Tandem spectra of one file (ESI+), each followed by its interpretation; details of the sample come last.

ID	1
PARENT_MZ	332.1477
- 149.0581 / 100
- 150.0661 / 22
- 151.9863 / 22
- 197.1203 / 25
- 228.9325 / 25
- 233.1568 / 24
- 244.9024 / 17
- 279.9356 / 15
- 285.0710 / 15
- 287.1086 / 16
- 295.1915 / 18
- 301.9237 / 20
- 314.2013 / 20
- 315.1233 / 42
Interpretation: Best ion formula, uncertain: C18H22NO5+. A better scan would help confirm this. Much of the strong signal is not assigned to this ion. Observed at 1.7 min.

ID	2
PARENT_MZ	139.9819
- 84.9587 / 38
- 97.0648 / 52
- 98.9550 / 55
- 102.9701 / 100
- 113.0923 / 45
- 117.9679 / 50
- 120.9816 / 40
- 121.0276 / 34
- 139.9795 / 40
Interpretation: Reads as inorganic or metal-containing ion. A better scan would help confirm this. Observed at 1.7 min.

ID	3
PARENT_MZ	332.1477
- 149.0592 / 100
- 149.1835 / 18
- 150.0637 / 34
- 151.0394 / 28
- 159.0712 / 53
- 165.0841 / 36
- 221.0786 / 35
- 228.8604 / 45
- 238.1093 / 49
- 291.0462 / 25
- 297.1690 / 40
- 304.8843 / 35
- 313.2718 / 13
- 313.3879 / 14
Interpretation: Composition C18H22NO5+; not identified further. A better scan would help confirm this. Much of the strong signal is not assigned to this ion. Observed at 1.7 min.

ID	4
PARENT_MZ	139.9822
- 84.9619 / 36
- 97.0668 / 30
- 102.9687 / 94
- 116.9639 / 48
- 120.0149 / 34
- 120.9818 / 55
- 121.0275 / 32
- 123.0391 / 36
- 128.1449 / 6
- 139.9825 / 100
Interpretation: Reads as inorganic or metal-containing ion. Observed at 1.7 min.

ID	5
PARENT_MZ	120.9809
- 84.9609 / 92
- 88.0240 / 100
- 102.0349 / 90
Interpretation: Reads as inorganic or metal-containing ion. A better scan would help confirm this. Observed at 1.8 min.

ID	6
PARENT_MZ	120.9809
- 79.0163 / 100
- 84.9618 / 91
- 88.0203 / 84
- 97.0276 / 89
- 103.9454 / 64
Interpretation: Reads as inorganic or metal-containing ion. A better scan would help confirm this. Observed at 1.9 min.

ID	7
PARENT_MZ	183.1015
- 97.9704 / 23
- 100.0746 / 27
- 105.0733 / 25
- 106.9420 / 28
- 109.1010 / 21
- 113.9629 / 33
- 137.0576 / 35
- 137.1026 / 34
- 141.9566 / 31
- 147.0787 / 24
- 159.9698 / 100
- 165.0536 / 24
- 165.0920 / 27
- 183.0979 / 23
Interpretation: C10H15O3+; most likely C10H14O3 as [M+H]+. No structure assigned. Much of the strong signal is not assigned to this ion. Observed at 1.9 min.

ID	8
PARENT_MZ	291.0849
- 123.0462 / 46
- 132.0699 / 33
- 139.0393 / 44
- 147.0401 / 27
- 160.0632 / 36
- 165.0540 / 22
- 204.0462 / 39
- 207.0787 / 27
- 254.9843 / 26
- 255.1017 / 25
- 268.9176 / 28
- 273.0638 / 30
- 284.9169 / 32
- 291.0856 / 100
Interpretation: Composition C15H15O6+; not identified further. A better scan would help confirm this. Much of the strong signal is not assigned to this ion. Observed at 2.0 min.

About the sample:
Source: Homo sapiens
Instrument: maXis
Sample: time: week 9; material: skin swab, Foot; clinical group: healthy; method: C18 positive ESI, maXis Q-TOF; treatment: personal products resumed
Title: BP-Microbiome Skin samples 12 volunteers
